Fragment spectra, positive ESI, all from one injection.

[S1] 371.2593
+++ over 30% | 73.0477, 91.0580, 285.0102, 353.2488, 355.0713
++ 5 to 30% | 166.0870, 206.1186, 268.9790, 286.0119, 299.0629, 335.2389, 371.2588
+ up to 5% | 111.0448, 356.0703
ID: Reads as siloxane background ion. Estimated probability 0.95. Retention 18.1 min.

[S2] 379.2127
+++ over 30% | 95.0862 [C7H11+], 166.0865, 263.1298 [C15H19O4+]
++ 5 to 30% | 69.0708 [C5H9+], 81.0706 [C6H9+], 83.0863 [C6H11+], 97.1019 [C7H13+], 109.1016 [C8H13+], 119.0863 [C9H11+], 123.0808 [C8H11O+], 123.1178 [C9H15+], 126.0920, 133.1008, 151.1122 [C10H15O+], 167.0894, 173.1313, 177.0907, 197.0803, 219.1386 [C14H19O2+], 223.0971 [C12H15O4+], 235.0967 [C13H15O4+], 245.1174 [C15H17O3+], 249.1129 [C14H17O4+], 268.1329 [C14H20O5+•], 269.1369, 270.1484 [C14H22O5+•], 333.2065 [C20H29O4+ (loss of CH2O2)], 361.2017 [C21H29O5+ (loss of H2O)]
ID: Tentative composition C21H31O6+. Estimated probability 0.59. Retention 18.3 min.

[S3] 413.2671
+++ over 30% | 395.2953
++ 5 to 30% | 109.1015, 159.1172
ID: Tentative composition C24H38NaO4+. Retention 19.3 min.

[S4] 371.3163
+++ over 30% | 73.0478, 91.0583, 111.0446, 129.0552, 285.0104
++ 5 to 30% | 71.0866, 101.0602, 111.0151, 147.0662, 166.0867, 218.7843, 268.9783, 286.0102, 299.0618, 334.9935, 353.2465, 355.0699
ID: Composition C22H43O4+; not identified further. This scan alone may not settle the call. Some main peaks are unassigned, so the spectrum may be mixed. Retention 19.8 min.

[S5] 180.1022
+++ over 30% | 180.1021 [C10H14NO2+ precursor]
++ 5 to 30% | 70.0928, 77.0409, 89.0605, 95.0861 [C7H11+ (loss of C3H3NO2)], 97.0114, 123.0804 [C8H11O+ (loss of C2H3NO)], 138.0921 [C8H12NO+ (loss of C2H2O)], 152.1073 [C9H14NO+ (loss of CO)]
ID: [M+H]+ of C10H13NO2; best candidate, uncertain: fusaric acid, CCCCc1ccc(C(=O)O)nc1. Estimated probability 0.52. Retention 18.0 min.
Possible structures for C10H13NO2 [M+H]+ (probability): fusaric acid, CCCCc1ccc(C(=O)O)nc1: 0.52; 2-azaspiro[4.4]non-7-ene-2,3-dicarbaldehyde, O=CC1CC2(CC=CC2)CN1C=O: 0.04; not listed: 0.44

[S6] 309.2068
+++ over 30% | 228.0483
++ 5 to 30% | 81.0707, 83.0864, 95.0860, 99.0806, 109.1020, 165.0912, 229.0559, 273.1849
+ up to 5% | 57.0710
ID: Composition C18H29O4+; not identified further. This scan alone may not settle the call. Some main peaks are unassigned, so the spectrum may be mixed. Retention 18.7 min.

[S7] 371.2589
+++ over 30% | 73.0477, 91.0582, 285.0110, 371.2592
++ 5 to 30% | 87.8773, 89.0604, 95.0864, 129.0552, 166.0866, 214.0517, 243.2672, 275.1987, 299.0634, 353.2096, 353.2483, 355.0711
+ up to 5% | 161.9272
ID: Reads as siloxane background ion. Estimated probability 0.95. Retention 19.1 min.

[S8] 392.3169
+++ over 30% | 149.0238 [C8H5O3+], 339.2704 [C24H35O+ (loss of 2 H2O + NH3)], 356.2670, 357.2791 [C24H37O2+ (loss of H2O + NH3)]
++ 5 to 30% | 62.9429, 107.0863 [C8H11+], 109.1015 [C8H13+], 121.1015 [C9H13+], 123.1173 [C9H15+], 124.9230, 135.1167 [C10H15+], 145.1022 [C11H13+], 147.1172 [C11H15+], 149.1329 [C11H17+], 150.0267, 159.1172 [C12H15+], 160.1201, 161.1331 [C12H17+], 175.1486 [C13H19+], 193.1235 [C12H17O2+], 275.2025 [C18H27O2+], 307.8643, 310.2632, 311.7257, 338.2568, 355.2634, 374.2767
ID: Tentative composition C24H42NO3+. Likely class: Steroids and steroid derivatives. Estimated probability 0.86. Retention 19.0 min.

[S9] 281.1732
+++ over 30% | 57.0709 [C4H9+], 69.0708 [C5H9+], 71.0864 [C5H11+], 81.0707 [C6H9+], 83.0863 [C6H11+], 95.0863 [C7H11+], 97.1019 [C7H13+], 109.1018 [C8H13+], 111.1171 [C8H15+], 123.1173 [C9H15+], 133.1015 [C10H13+], 245.2268, 281.1736 [C14H26NaO4+ precursor]
++ 5 to 30% | 55.0551 [C4H7+], 67.0550 [C5H7+], 85.0291 [C4H5O2+], 93.0706 [C7H9+], 107.0861 [C8H11+], 119.0864 [C9H11+], 121.1014 [C9H13+], 135.1172 [C10H15+], 147.1171 [C11H15+], 149.1328 [C11H17+], 161.1327 [C12H17+], 163.1485 [C12H19+], 175.1488 [C13H19+], 189.1643 [C14H21+ (loss of H5NaO4)], 263.2376
ID: Tentative composition C14H26NaO4+. Estimated probability 0.76. Retention 18.2 min.

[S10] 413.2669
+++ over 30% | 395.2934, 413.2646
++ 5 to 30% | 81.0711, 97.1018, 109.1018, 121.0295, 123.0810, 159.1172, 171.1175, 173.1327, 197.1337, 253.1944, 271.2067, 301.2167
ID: Likely formula C24H38O4 ([M+Na]+, ion C24H38NaO4+). Retention 18.7 min.

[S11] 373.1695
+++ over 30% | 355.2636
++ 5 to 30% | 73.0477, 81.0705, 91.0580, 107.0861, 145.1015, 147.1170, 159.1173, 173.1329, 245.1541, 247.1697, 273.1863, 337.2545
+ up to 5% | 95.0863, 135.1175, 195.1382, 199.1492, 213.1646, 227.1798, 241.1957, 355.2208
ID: Fragments with one fitting formula: 173.1329 C13H17+, 159.1173 C12H15+, 147.1170 C11H15+, 145.1015 C11H13+, 107.0861 C8H11+, 81.0705 C6H9+. Retention 19.8 min.

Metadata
Organism or sample type: Mus musculus
MS platform: Q-Exactive
Study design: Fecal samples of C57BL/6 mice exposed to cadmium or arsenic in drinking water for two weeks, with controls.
Time: 2 weeks exposure
Method: nanoLC Q-Exactive positive DDA
Strain: C57BL/6
Medium: drinking water
Material: feces
Title: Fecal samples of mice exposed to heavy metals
